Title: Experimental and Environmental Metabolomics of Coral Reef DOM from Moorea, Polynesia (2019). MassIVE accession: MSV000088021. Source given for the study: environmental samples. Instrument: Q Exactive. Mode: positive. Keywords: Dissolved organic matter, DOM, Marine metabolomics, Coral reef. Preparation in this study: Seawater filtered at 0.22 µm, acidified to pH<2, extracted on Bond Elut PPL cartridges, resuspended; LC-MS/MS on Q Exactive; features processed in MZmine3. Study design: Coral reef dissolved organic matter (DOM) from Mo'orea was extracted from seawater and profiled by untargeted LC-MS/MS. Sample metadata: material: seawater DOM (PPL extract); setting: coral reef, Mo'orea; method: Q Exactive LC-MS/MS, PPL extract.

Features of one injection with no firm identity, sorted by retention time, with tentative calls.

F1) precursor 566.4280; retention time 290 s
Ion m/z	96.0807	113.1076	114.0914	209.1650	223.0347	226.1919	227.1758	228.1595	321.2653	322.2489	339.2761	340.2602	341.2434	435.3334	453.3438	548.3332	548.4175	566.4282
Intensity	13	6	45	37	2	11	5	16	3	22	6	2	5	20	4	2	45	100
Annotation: Tentatively O=C1CCCCCNC(=O)CCCCCNC(=O)CCCCCNC(=O)CCCCCNC(=O)CCCCCN1 (C30H55N5O5, [M+H]+).
Annotated peaks: 566.4282 = C30H56N5O5+ precursor | 548.4175 = C30H54N5O4+ (H2O lost) | 453.3438 = C24H45N4O4+ (C6H11NO lost) | 435.3334 = C24H43N4O3+ (C6H13NO2 lost) | 341.2434 = C18H33N2O4+ | 340.2602 = C18H34N3O3+ | 339.2761 = C18H35N4O2+ | 322.2489 = C18H32N3O2+ | 321.2653 = C18H33N4O+ | 228.1595 = C12H22NO3+ | 227.1758 = C12H23N2O2+ | 226.1919 = C12H24N3O+ | 223.0347 = C9H7N2O5+ | 209.1650 = C12H21N2O+ | 114.0914 = C6H12NO+ | 113.1076 = C6H13N2+ | 96.0807 = C6H10N+
Possible structures for C30H55N5O5 [M+H]+ (probability): O=C1CCCCCNC(=O)CCCCCNC(=O)CCCCCNC(=O)CCCCCNC(=O)CCCCCN1: 0.58 | other: 0.42

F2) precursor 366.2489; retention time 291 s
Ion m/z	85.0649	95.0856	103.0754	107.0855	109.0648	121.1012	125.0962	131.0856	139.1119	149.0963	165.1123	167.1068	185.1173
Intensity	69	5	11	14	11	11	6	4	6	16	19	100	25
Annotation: Ion formula probably C17H36NO7+. A better scan would help confirm this.
Annotated peaks: 185.1173 = C10H17O3+ (C7H19NO4 lost) | 167.1068 = C10H15O2+ (C7H21NO5 lost) | 165.1123 = C7H17O4+ | 149.0963 = C10H13O+ | 139.1119 = C9H15O+ | 131.0856 = C10H11+ | 125.0962 = C8H13O+ | 109.0648 = C7H9O+ | 107.0855 = C8H11+ | 103.0754 = C5H11O2+ | 95.0856 = C7H11+ | 85.0649 = C5H9O+

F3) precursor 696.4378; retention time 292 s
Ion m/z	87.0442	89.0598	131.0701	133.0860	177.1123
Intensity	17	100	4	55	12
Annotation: [M+NH4]+ of C30H62O16, probably HO-PEG15-OH, OCCOCCOCCOCCOCCOCCOCCOCCOCCOCCOCCOCCOCCOCCOCCO.
Annotated peaks: 177.1123 = C8H17O4+ (piece *CCOCCOCCOCCO) | 133.0860 = C6H13O3+ (piece *CCOCCOCCO) | 131.0701 = C6H11O3+ | 89.0598 = C4H9O2+ (piece *CCOCCO) | 87.0442 = C4H7O2+
Possible structures for C30H62O16 [M+NH4]+ (probability): HO-PEG15-OH, OCCOCCOCCOCCOCCOCCOCCOCCOCCOCCOCCOCCOCCOCCOCCO: 0.89 | other: 0.11

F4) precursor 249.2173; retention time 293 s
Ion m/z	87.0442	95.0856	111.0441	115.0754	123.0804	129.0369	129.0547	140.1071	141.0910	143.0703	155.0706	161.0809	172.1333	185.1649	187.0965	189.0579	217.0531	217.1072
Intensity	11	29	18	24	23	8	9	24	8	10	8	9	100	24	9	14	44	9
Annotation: Formula: undetermined. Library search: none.

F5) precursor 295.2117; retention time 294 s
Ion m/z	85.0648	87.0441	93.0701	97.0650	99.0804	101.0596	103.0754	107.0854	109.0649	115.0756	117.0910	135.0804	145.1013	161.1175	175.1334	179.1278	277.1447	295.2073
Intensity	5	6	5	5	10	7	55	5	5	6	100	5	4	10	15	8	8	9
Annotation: C14H31O6+; most likely C14H30O6 as [M+H]+. No structure assigned.
Annotated peaks: 179.1278 = C8H19O4+ (C6H12O2 lost) | 175.1334 = C9H19O3+ (C5H12O3 lost) | 161.1175 = C8H17O3+ (C6H14O3 lost) | 145.1013 = C11H13+ (C3H18O6 lost) | 135.0804 = C9H11O+ (C5H20O5 lost) | 117.0910 = C6H13O2+ (C8H18O4 lost) | 115.0756 = C6H11O2+ (C8H20O4 lost) | 109.0649 = C7H9O+ (C7H22O5 lost) | 107.0854 = C8H11+ (C6H20O6 lost) | 103.0754 = C5H11O2+ (C9H20O4 lost) | 101.0596 = C5H9O2+ (C9H22O4 lost) | 99.0804 = C6H11O+ (C8H20O5 lost) | 97.0650 = C6H9O+ (C8H22O5 lost) | 93.0701 = C7H9+ | 87.0441 = C4H7O2+ | 85.0648 = C5H9O+

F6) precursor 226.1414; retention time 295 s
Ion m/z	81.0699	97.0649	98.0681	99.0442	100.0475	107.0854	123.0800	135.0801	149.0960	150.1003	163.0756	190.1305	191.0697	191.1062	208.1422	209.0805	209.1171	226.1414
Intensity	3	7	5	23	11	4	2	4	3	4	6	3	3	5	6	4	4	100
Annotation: Low-mass fragments fit 135.0801 C9H11O+, 123.0800 C8H11O+. Formula: undetermined. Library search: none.

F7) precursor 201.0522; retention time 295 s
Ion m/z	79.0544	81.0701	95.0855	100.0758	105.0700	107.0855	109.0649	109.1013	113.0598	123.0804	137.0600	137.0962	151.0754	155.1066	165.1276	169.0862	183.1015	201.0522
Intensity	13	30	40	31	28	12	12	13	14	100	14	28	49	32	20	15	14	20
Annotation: Low-mass fragments fit 137.0600 C8H9O2+, 113.0598 C6H9O2+, 109.0649 C7H9O+, 105.0700 C8H9+, 81.0701 C6H9+, 79.0544 C6H7+. Formula: undetermined. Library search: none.

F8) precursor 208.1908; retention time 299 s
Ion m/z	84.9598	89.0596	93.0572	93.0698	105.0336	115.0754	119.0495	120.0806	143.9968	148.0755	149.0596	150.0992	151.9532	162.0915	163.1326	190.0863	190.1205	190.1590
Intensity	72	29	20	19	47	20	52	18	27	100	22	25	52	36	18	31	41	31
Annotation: Ion formula probably C10H26NO3+. This spectrum alone may not be enough to confirm it.

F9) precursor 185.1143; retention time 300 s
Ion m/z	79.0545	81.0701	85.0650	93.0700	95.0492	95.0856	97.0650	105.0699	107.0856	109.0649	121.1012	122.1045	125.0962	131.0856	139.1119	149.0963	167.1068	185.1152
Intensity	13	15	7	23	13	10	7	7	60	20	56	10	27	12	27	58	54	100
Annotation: Low-mass fragments fit 109.0649 C7H9O+. Formula: undetermined. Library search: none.

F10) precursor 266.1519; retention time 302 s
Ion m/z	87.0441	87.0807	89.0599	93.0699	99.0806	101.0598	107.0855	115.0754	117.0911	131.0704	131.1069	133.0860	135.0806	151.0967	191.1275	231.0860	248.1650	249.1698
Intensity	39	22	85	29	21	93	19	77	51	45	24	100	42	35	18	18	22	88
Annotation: Low-mass fragments fit 135.0806 C9H11O+, 133.0860 C6H13O3+, 131.1069 C7H15O2+, 131.0704 C6H11O3+, 117.0911 C6H13O2+, 115.0754 C6H11O2+, 107.0855 C8H11+, 101.0598 C5H9O2+, 99.0806 C6H11O+, 93.0699 C7H9+, 89.0599 C4H9O2+, 87.0807 C5H11O+, 87.0441 C4H7O2+. Commonly read as 133.0860 (polyethylene glycol unit), 89.0599 (polyethylene glycol unit), though other structures fit. Formula: undetermined. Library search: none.

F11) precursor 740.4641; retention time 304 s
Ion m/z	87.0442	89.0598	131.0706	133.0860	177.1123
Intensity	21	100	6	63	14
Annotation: [M+NH4]+ of C32H66O17, probably HO-PEG16-OH, OCCOCCOCCOCCOCCOCCOCCOCCOCCOCCOCCOCCOCCOCCOCCOCCO. Class: Organooxygen compounds.
Annotated peaks: 177.1123 = C8H17O4+ (piece *CCOCCOCCOCCO) | 133.0860 = C6H13O3+ (piece *CCOCCOCCO) | 131.0706 = C6H11O3+ | 89.0598 = C4H9O2+ (piece *CCOCCO) | 87.0442 = C4H7O2+
Possible structures for C32H66O17 [M+NH4]+ (probability): HO-PEG16-OH, OCCOCCOCCOCCOCCOCCOCCOCCOCCOCCOCCOCCOCCOCCOCCOCCO: 0.84 | other: 0.16

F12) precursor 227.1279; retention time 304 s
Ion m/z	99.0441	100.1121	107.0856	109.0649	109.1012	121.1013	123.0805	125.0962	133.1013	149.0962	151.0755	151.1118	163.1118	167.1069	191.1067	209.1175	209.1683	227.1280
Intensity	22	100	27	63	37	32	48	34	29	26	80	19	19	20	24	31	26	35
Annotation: Composition C12H19O4+; not identified further.
Annotated peaks: 227.1280 = C12H19O4+ precursor | 209.1175 = C12H17O3+ (H2O lost) | 191.1067 = C12H15O2+ (2 H2O lost) | 167.1069 = C10H15O2+ (C2H4O2 lost) | 163.1118 = C11H15O+ (CH2O2 + H2O lost) | 151.1118 = C10H15O+ (C2H4O3 lost) | 151.0755 = C9H11O2+ (C3H8O2 lost) | 149.0962 = C10H13O+ (C2H6O3 lost) | 133.1013 = C10H13+ (C2H6O4 lost) | 125.0962 = C8H13O+ (C4H6O3 lost) | 123.0805 = C8H11O+ (C4H8O3 lost) | 109.1012 = C8H13+ (C4H6O4 lost) | 109.0649 = C7H9O+ (C5H10O3 lost) | 107.0856 = C8H11+ (C4H8O4 lost) | 99.0441 = C5H7O2+ (C7H12O2 lost)

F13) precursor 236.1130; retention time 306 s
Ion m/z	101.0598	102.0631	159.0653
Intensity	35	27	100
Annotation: [M+NH4]+ of C9H14O6, probably triacetin, CC(=O)OCC(COC(C)=O)OC(C)=O.
Annotated peaks: 159.0653 = C7H11O4+ (C2H7NO2 lost) | 101.0598 = C5H9O2+ (C4H9NO4 lost)
Possible structures for C9H14O6 [M+NH4]+ (probability): triacetin, CC(=O)OCC(COC(C)=O)OC(C)=O: 0.73 | 1,1-diacetyloxypropan-2-yl acetate, CC(=O)OC(C)C(OC(C)=O)OC(C)=O: 0.06 | other: 0.21

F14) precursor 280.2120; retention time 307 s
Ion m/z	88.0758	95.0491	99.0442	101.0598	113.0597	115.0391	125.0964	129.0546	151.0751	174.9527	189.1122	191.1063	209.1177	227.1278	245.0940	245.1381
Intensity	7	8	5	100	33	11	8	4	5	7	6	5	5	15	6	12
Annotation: Ion formula probably C13H30NO5+.
Annotated peaks: 151.0751 = C9H11O2+ (C4H19NO3 lost) | 129.0546 = C6H9O3+ (C7H21NO2 lost) | 125.0964 = C8H13O+ (C5H17NO4 lost) | 115.0391 = C5H7O3+ (C8H23NO2 lost) | 113.0597 = C6H9O2+ (C7H21NO3 lost) | 101.0598 = C5H9O2+ (C8H21NO3 lost) | 99.0442 = C5H7O2+ (C8H23NO3 lost) | 95.0491 = C6H7O+ (C7H23NO4 lost)

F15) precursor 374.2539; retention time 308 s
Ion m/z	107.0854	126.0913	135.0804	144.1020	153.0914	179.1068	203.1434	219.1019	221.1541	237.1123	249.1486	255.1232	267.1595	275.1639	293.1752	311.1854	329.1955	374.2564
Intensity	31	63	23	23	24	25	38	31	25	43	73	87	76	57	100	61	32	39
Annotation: Reads as calcium adduct ion (CaC14H39N4O3Na+).
